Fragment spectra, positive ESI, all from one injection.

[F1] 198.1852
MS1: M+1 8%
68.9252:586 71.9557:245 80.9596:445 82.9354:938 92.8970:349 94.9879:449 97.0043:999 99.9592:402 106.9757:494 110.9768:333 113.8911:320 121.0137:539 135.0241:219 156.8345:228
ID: Ion formula probably C12H24NO+. Some main peaks are unassigned, so the spectrum may be mixed. Elutes at 2024 s. Collision energy 35.

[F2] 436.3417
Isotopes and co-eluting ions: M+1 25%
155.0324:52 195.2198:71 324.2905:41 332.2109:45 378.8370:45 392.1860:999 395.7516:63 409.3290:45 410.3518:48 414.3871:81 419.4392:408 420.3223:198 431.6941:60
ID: Ion formula probably C26H46NO4+. Some main peaks are unassigned, so the spectrum may be mixed. Elutes at 2018 s. Collision energy 35.

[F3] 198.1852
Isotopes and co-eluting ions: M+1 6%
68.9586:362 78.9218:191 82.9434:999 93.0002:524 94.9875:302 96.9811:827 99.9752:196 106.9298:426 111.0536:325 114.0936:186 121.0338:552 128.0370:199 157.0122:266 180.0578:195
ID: Ion formula probably C12H24NO+. Some main peaks are unassigned, so the spectrum may be mixed. Elutes at 1994 s. Collision energy 35.

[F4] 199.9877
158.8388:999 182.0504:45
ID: Likely inorganic or metal-containing ion. Elutes at 2037 s. Collision energy 35.

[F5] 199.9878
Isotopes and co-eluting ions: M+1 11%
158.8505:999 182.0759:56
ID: Likely inorganic or metal-containing ion. Elutes at 2004 s. Collision energy 35.

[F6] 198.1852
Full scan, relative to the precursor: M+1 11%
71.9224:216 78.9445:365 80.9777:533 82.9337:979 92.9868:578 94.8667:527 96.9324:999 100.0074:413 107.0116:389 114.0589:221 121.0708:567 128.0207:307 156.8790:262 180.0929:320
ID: Ion formula probably C12H24NO+. Some main peaks are unassigned, so the spectrum may be mixed. Elutes at 1962 s. Collision energy 35.

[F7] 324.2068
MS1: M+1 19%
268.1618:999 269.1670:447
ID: Ion formula probably C20H26N3O+. This scan alone may not settle the call. Some main peaks are unassigned, so the spectrum may be mixed. Elutes at 2001 s. Collision energy 35.

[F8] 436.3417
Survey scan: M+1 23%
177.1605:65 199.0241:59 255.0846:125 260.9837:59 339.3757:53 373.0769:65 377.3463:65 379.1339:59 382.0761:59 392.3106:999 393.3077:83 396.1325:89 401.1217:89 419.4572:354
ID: Ion formula probably C26H46NO4+. Some main peaks are unassigned, so the spectrum may be mixed. Elutes at 1955 s. Collision energy 35.

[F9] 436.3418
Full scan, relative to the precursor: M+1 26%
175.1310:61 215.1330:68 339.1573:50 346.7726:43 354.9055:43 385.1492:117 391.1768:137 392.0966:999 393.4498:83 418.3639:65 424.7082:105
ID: Ion formula probably C26H46NO4+. Some main peaks are unassigned, so the spectrum may be mixed. Elutes at 1923 s. Collision energy 35.

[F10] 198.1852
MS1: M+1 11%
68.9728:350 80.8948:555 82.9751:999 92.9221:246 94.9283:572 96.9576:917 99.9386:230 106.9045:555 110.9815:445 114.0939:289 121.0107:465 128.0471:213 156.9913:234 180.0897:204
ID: Ion formula probably C12H24NO+. Some main peaks are unassigned, so the spectrum may be mixed. Elutes at 2017 s. Collision energy 35.

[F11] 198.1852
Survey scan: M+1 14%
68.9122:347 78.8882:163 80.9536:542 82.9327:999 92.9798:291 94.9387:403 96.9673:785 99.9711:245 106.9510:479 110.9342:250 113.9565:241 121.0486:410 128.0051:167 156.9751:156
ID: Ion formula probably C12H24NO+. Some main peaks are unassigned, so the spectrum may be mixed. Elutes at 1936 s. Collision energy 35.

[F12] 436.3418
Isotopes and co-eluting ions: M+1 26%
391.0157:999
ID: Ion formula probably C26H46NO4+. Some main peaks are unassigned, so the spectrum may be mixed. Elutes at 1922 s. Collision energy 35.

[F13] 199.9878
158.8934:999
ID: Likely inorganic or metal-containing ion. Elutes at 2030 s. Collision energy 35.

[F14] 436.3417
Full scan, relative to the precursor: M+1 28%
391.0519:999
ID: Ion formula probably C26H46NO4+. Some main peaks are unassigned, so the spectrum may be mixed. Elutes at 1948 s. Collision energy 35.

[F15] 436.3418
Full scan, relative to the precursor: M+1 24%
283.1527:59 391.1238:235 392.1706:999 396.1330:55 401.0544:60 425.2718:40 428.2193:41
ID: Ion formula probably C26H46NO4+. Some main peaks are unassigned, so the spectrum may be mixed. Elutes at 1894 s. Collision energy 35.

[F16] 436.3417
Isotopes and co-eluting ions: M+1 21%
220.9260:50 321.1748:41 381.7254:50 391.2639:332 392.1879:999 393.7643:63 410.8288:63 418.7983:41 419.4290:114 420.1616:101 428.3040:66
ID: Ion formula probably C26H46NO4+. Some main peaks are unassigned, so the spectrum may be mixed. Elutes at 1930 s. Collision energy 35.

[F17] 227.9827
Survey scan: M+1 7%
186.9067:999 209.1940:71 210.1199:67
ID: Likely inorganic or metal-containing ion. Elutes at 1946 s. Collision energy 35.

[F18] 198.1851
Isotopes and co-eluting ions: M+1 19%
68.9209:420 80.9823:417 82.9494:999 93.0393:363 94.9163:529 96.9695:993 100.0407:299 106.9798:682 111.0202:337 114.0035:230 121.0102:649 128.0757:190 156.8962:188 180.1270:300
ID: Ion formula probably C12H24NO+. Some main peaks are unassigned, so the spectrum may be mixed. Elutes at 1929 s. Collision energy 35.

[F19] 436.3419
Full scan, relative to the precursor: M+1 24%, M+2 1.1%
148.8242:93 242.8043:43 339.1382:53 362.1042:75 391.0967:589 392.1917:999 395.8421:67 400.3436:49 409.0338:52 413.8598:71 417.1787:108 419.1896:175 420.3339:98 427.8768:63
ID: Ion formula probably C26H46NO4+. Some main peaks are unassigned, so the spectrum may be mixed. Elutes at 1984 s. Collision energy 35.

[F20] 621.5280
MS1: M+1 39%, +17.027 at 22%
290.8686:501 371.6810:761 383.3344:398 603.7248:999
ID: Likely inorganic or metal-containing ion. Elutes at 1898 s. Collision energy 35.

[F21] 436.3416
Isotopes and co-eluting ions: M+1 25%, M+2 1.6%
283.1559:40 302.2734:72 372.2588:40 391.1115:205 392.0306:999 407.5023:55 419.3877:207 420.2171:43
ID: Ion formula probably C26H46NO4+. Some main peaks are unassigned, so the spectrum may be mixed. Elutes at 1897 s. Collision energy 35.

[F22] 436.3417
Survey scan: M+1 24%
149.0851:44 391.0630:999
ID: Ion formula probably C26H46NO4+. Some main peaks are unassigned, so the spectrum may be mixed. Elutes at 1952 s. Collision energy 35.

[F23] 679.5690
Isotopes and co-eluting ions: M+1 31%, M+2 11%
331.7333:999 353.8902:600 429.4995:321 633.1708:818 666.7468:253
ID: Likely inorganic or metal-containing ion. Elutes at 1969 s. Collision energy 35.

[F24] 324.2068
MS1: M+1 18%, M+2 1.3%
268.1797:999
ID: Ion formula probably C20H26N3O+. Elutes at 1997 s. Collision energy 35.
Fragment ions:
  268.1797 C17H22N3+ (C3H4O lost)

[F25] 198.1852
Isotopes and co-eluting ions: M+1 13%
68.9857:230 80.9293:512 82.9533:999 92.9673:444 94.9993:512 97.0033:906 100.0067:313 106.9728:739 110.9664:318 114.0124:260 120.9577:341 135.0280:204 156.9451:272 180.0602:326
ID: Ion formula probably C12H24NO+. Some main peaks are unassigned, so the spectrum may be mixed. Elutes at 1988 s. Collision energy 35.

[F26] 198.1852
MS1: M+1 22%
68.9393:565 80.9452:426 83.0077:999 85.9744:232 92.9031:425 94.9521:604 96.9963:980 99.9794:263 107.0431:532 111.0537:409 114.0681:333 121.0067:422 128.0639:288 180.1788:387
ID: Ion formula probably C12H24NO+. Some main peaks are unassigned, so the spectrum may be mixed. Elutes at 1900 s. Collision energy 35.

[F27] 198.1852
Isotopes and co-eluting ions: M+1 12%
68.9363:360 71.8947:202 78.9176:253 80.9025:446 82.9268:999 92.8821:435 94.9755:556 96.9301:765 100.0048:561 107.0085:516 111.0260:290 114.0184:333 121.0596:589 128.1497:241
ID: Ion formula probably C12H24NO+. Some main peaks are unassigned, so the spectrum may be mixed. Elutes at 1959 s. Collision energy 35.

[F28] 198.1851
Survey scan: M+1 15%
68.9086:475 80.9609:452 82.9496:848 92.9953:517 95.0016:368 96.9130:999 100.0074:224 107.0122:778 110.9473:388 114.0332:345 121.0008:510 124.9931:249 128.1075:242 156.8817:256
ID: Ion formula probably C12H24NO+. Some main peaks are unassigned, so the spectrum may be mixed. Elutes at 1907 s. Collision energy 35.

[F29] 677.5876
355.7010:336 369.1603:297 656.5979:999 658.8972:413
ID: Likely inorganic or metal-containing ion. The spectrum may be mixed. Elutes at 1933 s. Collision energy 35.

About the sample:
Acquired on: LTQ-FT (Thermo Fisher Scientific)
This injection: blank or medium control
Study: LC-MS analysis of parsley
Accession: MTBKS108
